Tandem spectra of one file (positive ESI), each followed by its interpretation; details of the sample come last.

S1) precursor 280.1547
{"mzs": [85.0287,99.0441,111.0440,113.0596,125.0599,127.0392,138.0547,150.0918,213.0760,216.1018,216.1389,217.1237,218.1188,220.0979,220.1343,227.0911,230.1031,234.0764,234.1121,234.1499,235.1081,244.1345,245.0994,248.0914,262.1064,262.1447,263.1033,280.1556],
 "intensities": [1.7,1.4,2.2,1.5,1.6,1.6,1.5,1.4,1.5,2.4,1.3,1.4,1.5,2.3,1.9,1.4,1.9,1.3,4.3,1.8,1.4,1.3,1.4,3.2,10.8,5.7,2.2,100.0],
 "ion": ["C4H5O2+","C5H7O2+","C6H7O2+","C6H9O2+","C7H9O2+","C6H7O3+","C7H8NO2+","C9H12NO+","","C13H14NO2+ (C2H8O2 lost)","C14H18NO+ (CH2O2 + H2O lost)","","C13H16NO2+ (C2H6O2 lost)","C12H14NO3+ (C3H8O lost)","C13H18NO2+ (C2H4O2 lost)","","","","C13H16NO3+ (C2H6O lost)","C14H20NO2+ (CH2O2 lost)","","C15H18NO2+ (2 H2O lost)","","","","C15H20NO3+ (H2O lost)","","C15H22NO4+ (precursor)"]}
Call: Ion formula probably C15H22NO4+. Retention 68 s.

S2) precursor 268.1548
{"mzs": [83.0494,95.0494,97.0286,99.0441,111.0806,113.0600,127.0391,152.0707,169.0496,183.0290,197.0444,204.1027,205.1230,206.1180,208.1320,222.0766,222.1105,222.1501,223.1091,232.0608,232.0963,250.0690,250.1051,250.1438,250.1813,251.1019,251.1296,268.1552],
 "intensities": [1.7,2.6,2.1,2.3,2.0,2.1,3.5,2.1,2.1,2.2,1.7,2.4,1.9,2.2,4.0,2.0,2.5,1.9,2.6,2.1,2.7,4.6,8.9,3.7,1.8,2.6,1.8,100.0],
 "ion": ["C5H7O+","C6H7O+","C5H5O2+","C5H7O2+","C7H11O+","C6H9O2+","C6H7O3+","C8H10NO2+","C8H9O4+ (C6H13N lost)","","","C12H14NO2+ (C2H8O2 lost)","C13H17O2+ (CH5NO2 lost)","C12H16NO2+ (C2H6O2 lost)","","","","C13H20NO2+ (CH2O2 lost)","","","","","","C14H20NO3+ (H2O lost)","","","","C14H22NO4+ (precursor)"]}
Call: Likely formula C14H21NO4 ([M+H]+, ion C14H22NO4+). Retention 68 s.

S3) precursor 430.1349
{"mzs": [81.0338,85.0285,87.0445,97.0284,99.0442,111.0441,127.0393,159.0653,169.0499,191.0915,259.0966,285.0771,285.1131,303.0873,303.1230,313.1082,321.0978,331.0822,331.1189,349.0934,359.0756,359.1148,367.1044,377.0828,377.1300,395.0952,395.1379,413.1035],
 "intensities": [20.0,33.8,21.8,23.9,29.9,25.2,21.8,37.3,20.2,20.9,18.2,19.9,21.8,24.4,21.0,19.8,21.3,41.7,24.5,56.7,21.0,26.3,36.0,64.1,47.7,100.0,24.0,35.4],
 "ion": ["C5H5O+","C4H5O2+","C4H7O2+","C5H5O2+","C5H7O2+","C6H7O2+","C6H7O3+","C7H11O4+","C8H9O4+","C8H15O5+","C15H15O4+","C16H13O5+","C17H17O4+","C16H15O6+","C17H19O5+","","C16H17O7+","C17H15O7+ (CH9NO4 lost)","","C17H17O8+ (CH7NO3 lost)","C18H15O8+ (H9NO3 lost)","","C17H19O9+ (CH5NO2 lost)","","","","",""]}
Call: Likely formula C18H20O11 ([M+NH4]+, ion C18H24NO11+). Retention 69 s.

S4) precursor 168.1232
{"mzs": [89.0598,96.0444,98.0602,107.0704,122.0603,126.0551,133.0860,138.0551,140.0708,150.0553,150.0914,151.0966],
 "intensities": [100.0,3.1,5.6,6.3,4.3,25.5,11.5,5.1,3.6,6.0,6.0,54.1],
 "ion": ["C4H9O2+ (piece *CCOCCO)","","","C4H11O3+ (piece *OCCOCCO)","","","C6H13O3+ (H2O + NH3 lost)","","","","","C6H15O4+ (NH3 lost)"]}
Call: [M+NH4]+ of C6H14O4, probably Triethylene glycol, OCCOCCOCCO. Class: Organooxygen compounds. Retention 70 s.
Structure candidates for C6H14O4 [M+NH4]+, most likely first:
80% Triethylene glycol, OCCOCCOCCO
20% other

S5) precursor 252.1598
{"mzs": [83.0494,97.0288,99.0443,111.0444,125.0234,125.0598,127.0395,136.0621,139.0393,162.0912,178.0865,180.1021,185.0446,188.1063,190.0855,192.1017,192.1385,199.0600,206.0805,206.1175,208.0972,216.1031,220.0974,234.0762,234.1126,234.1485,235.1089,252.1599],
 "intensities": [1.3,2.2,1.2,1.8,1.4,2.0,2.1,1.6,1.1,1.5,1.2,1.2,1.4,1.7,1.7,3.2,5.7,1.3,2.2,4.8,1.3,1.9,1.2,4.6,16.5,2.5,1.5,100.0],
 "ion": ["C5H7O+","C5H5O2+","C5H7O2+","C6H7O2+","C6H5O3+","C7H9O2+","C6H7O3+","","C7H7O3+","C10H12NO+ (C4H10O2 lost)","C10H12NO2+ (C4H10O lost)","C10H14NO2+ (C4H8O lost)","","C12H14NO+ (C2H8O2 lost)","C11H12NO2+ (C3H10O lost)","C11H14NO2+ (C3H8O lost)","C12H18NO+ (C2H4O2 lost)","","","C12H16NO2+ (C2H6O lost)","C11H14NO3+ (C3H8 lost)","","","","","C14H20NO2+ (H2O lost)","","C14H22NO3+ (precursor)"]}
Call: Ion formula probably C14H22NO3+. Retention 72 s.

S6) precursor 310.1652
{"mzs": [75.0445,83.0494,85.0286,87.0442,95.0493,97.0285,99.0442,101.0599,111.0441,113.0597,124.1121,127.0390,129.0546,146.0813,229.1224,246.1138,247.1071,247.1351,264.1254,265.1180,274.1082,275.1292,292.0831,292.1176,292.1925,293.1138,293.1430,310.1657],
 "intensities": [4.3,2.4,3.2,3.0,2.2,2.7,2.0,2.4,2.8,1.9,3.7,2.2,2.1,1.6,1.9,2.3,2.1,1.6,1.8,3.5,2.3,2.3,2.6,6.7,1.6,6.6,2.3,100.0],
 "ion": ["C3H7O2+","C5H7O+","C4H5O2+","C4H7O2+","C6H7O+","C5H5O2+","C5H7O2+","C5H9O2+","C6H7O2+","C6H9O2+","C8H14N+","C6H7O3+","C6H9O3+","C6H12NO3+","C15H17O2+ (CH7NO3 lost)","C14H16NO3+ (C2H8O2 lost)","","","","","","C16H19O4+ (H2O + NH3 lost)","","","","","","C16H24NO5+ (precursor)"]}
Call: Ion formula probably C16H24NO5+. Retention 72 s.

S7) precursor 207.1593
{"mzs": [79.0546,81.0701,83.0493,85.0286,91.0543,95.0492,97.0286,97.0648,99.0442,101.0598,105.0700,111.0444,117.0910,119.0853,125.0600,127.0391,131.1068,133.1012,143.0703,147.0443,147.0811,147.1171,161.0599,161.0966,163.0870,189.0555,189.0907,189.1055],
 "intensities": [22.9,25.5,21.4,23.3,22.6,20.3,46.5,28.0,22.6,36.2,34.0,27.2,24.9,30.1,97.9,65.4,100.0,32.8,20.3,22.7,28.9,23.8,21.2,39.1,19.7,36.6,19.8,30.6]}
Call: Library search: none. No formula scored well. Fragments with one fitting formula: 131.1068 C7H15O2+, 117.0910 C6H13O2+. Retention 73 s.

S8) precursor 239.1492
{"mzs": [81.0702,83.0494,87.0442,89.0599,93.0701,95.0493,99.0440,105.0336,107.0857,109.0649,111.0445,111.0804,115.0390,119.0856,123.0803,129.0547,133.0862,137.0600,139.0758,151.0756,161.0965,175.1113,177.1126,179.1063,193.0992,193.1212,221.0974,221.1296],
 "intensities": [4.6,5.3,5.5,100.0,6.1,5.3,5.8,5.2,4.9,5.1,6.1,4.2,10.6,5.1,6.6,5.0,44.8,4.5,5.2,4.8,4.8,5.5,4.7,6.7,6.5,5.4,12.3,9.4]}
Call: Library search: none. Ranked ion formulas (unconfirmed): C10H23O6+, score 0.50. Fragments with one fitting formula: 133.0862 C6H13O3+, 89.0599 C4H9O2+. Retention 73 s.

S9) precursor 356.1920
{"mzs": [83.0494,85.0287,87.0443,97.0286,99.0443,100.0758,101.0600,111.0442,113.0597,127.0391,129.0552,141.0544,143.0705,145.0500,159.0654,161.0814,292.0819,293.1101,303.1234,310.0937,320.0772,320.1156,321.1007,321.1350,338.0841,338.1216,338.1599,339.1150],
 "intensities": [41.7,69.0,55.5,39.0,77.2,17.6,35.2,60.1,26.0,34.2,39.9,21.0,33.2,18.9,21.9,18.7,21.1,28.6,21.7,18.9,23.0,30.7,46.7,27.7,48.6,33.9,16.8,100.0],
 "ion": ["C5H7O+","C4H5O2+","C4H7O2+","C5H5O2+","C5H7O2+","","C5H9O2+","C6H7O2+","C6H9O2+","C6H7O3+","C6H9O3+","C7H9O3+","C7H11O3+","C6H9O4+","C7H11O4+","C7H13O4+","","","","","","","","","","","",""]}
Call: Likely formula C14H26O9 ([M+NH4]+, ion C14H30NO9+). Retention 75 s.

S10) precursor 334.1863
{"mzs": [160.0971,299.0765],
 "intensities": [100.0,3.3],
 "ion": ["C7H14NO3+",""]}
Call: Ion formula probably C15H28NO7+. Another ion of the same compound would help confirm this. Retention 75 s.

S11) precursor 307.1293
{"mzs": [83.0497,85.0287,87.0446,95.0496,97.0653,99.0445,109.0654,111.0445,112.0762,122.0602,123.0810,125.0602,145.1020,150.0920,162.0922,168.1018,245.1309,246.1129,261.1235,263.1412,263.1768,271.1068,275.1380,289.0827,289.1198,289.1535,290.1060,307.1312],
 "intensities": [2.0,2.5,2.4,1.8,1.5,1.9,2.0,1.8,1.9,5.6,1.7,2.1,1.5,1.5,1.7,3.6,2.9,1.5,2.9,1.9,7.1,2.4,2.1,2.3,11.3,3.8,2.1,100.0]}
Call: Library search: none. No formula scored well. Neutral losses: H2O to 289.1198, CH2O2 to 261.1235. Fragments with one fitting formula: 150.0920 C9H12NO+, 145.1020 C11H13+, 125.0602 C7H9O2+, 123.0810 C8H11O+, 122.0602 C7H8NO+, 112.0762 C6H10NO+, 111.0445 C6H7O2+, 109.0654 C7H9O+, 99.0445 C5H7O2+, 97.0653 C6H9O+, 95.0496 C6H7O+, 87.0446 C4H7O2+, 85.0287 C4H5O2+, 83.0497 C5H7O+. Retention 76 s.

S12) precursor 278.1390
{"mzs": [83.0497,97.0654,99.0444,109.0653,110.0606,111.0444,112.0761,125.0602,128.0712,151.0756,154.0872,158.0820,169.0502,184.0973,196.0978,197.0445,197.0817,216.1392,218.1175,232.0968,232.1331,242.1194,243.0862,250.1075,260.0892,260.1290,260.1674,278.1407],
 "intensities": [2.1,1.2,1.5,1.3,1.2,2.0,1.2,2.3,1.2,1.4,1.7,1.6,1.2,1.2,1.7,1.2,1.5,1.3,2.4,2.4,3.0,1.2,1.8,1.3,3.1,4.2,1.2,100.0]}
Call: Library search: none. No formula scored well. Neutral losses: H2O to 260.1290, CH2O2 to 232.1331, C2H6O to 232.0968, C2H4O2 to 218.1175. Fragments with one fitting formula: 158.0820 C7H12NO3+, 154.0872 C8H12NO2+, 128.0712 C6H10NO2+, 125.0602 C7H9O2+, 112.0761 C6H10NO+, 111.0444 C6H7O2+, 110.0606 C6H8NO+, 109.0653 C7H9O+, 99.0444 C5H7O2+, 97.0654 C6H9O+, 83.0497 C5H7O+. Retention 80 s.

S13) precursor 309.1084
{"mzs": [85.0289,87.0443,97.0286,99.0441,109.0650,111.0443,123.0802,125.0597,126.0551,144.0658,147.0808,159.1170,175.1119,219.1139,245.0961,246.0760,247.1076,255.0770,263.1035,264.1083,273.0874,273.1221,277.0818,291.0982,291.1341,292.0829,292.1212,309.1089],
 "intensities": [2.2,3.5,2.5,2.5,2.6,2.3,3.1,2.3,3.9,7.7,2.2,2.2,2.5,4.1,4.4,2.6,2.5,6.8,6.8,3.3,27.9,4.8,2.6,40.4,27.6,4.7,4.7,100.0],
 "ion": ["C4H5O2+","C4H7O2+","C5H5O2+","C5H7O2+","C7H9O+","C6H7O2+","C8H11O+","C7H9O2+","C6H8NO2+","C6H10NO3+","C10H11O+","C12H15+","C12H15O+","C12H15N2O2+ (C2H2O4 lost)","","C13H12NO4+ (CH5NO2 lost)","C13H15N2O3+ (CH2O3 lost)","C14H11N2O3+ (3 H2O lost)","C13H15N2O4+ (CH2O2 lost)","","C14H13N2O4+ (2 H2O lost)","","C13H13N2O5+ (CH4O lost)","C14H15N2O5+ (H2O lost)","","C14H14NO6+ (NH3 lost)","","C14H17N2O6+ (precursor)"]}
Call: Likely formula C14H16N2O6 ([M+H]+, ion C14H17N2O6+). Retention 83 s.

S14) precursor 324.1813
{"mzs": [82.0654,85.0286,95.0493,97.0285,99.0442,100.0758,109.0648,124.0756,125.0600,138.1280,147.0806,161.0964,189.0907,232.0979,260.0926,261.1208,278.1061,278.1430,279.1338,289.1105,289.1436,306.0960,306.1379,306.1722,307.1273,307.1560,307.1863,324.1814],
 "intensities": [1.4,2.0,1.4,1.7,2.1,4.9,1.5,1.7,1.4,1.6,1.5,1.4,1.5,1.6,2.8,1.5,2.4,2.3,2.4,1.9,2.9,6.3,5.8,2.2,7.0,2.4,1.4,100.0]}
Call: Ion formula probably C17H26NO5+. A better scan would help confirm this. Retention 88 s.

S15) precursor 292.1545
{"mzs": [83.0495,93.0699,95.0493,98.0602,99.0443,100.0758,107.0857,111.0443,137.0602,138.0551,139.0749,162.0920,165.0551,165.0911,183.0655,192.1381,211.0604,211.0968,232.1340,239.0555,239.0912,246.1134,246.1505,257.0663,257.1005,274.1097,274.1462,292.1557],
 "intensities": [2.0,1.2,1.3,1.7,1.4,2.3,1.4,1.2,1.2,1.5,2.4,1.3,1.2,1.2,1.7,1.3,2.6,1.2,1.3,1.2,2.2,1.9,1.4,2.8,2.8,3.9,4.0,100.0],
 "ion": ["C5H7O+","C7H9+","C6H7O+","C5H8NO+","C5H7O2+","C5H10NO+","C8H11+","C6H7O2+","C8H9O2+","C7H8NO2+","C8H11O2+","C10H12NO+","C9H9O3+","C10H13O2+","C9H11O4+","C12H18NO+","","C11H15O4+ (C5H7N lost)","C14H18NO2+ (C2H4O2 lost)","","","C14H16NO3+ (C2H6O lost)","","","","","","C16H22NO4+ (precursor)"]}
Call: Composition C16H22NO4+; not identified further. Retention 88 s.

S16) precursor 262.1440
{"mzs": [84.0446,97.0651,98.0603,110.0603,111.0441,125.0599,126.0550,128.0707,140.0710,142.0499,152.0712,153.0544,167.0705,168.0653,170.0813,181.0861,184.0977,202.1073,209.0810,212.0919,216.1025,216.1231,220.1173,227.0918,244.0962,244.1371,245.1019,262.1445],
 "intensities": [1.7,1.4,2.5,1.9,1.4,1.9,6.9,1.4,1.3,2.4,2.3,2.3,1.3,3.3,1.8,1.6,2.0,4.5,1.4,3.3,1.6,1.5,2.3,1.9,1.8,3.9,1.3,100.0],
 "ion": ["C4H6NO+","C6H9O+","C5H8NO+","C6H8NO+","C6H7O2+","C7H9O2+","C6H8NO2+","C6H10NO2+","C7H10NO2+","C6H8NO3+","C8H10NO2+","C8H9O3+","C9H11O3+ (C6H9N lost)","C8H10NO3+ (C7H10 lost)","C8H12NO3+ (C7H8 lost)","C10H13O3+ (C5H7N lost)","C9H14NO3+ (C6H6 lost)","","","","C13H14NO2+ (C2H6O lost)","","","","","","","C15H20NO3+ (precursor)"]}
Call: Ion formula probably C15H20NO3+. Retention 89 s.

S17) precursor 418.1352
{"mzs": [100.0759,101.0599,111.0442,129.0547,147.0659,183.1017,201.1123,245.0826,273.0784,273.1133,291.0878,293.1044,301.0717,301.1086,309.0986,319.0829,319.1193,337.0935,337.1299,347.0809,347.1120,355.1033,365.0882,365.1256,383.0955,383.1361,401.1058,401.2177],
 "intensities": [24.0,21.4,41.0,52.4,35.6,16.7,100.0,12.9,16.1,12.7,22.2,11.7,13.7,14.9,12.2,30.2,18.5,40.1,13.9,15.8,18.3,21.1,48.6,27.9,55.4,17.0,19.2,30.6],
 "ion": ["","C5H9O2+","C6H7O2+","C6H9O3+","C6H11O4+","C10H15O3+","C10H17O4+","","","C16H17O4+","C15H15O6+","","C16H13O6+","","C15H17O7+","C16H15O7+ (CH9NO4 lost)","","C16H17O8+ (CH7NO3 lost)","","","","C16H19O9+ (CH5NO2 lost)","C17H17O9+ (2 H2O + NH3 lost)","","","","",""]}
Call: Ion formula probably C17H24NO11+. Retention 91 s.

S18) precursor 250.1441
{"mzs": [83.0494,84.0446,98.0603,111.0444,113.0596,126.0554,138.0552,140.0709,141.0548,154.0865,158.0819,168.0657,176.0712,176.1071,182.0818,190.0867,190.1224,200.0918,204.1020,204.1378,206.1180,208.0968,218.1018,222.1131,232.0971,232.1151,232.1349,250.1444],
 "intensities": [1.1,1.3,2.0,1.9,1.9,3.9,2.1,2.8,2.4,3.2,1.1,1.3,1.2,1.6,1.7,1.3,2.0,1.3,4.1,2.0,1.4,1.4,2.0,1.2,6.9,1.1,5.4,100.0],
 "ion": ["C5H7O+","C4H6NO+","C5H8NO+","C6H7O2+","C6H9O2+","C6H8NO2+","C7H8NO2+","C7H10NO2+","C7H9O3+","C8H12NO2+ (C6H8O lost)","C7H12NO3+ (C7H8 lost)","C8H10NO3+ (C6H10 lost)","C10H10NO2+ (C4H10O lost)","C11H14NO+ (C3H6O2 lost)","C9H12NO3+ (C5H8 lost)","C11H12NO2+ (C3H8O lost)","C12H16NO+ (C2H4O2 lost)","","C12H14NO2+ (C2H6O lost)","C13H18NO+ (CH2O2 lost)","C12H16NO2+ (C2H4O lost)","C11H14NO3+ (C3H6 lost)","","C12H16NO3+ (C2H4 lost)","","","","C14H20NO3+ (precursor)"]}
Call: Composition C14H20NO3+; not identified further. Retention 93 s.

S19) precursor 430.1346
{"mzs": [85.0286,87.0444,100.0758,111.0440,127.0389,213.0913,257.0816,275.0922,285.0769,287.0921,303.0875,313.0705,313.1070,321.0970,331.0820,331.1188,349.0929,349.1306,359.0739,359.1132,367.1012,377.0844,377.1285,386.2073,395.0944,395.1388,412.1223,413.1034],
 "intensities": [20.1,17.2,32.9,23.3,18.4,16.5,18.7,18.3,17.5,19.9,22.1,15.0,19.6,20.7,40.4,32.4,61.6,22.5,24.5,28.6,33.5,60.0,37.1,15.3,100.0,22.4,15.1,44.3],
 "ion": ["C4H5O2+","C4H7O2+","","C6H7O2+","C6H7O3+","C14H13O2+","C15H13O4+","C15H15O5+","C16H13O5+","C16H15O5+","C16H15O6+","C17H13O6+","","C16H17O7+","C17H15O7+ (CH9NO4 lost)","","C17H17O8+ (CH7NO3 lost)","","","","C17H19O9+ (CH5NO2 lost)","","","","","","",""]}
Call: Composition C18H24NO11+; not identified further. Retention 94 s.

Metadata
Source given for the study: environmental samples
Acquired on: Q Exactive
Study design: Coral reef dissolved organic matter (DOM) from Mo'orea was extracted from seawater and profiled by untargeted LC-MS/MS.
Setting: coral reef, Mo'orea
Method: Q Exactive LC-MS/MS, PPL extract
Material: seawater DOM (PPL extract)
Study: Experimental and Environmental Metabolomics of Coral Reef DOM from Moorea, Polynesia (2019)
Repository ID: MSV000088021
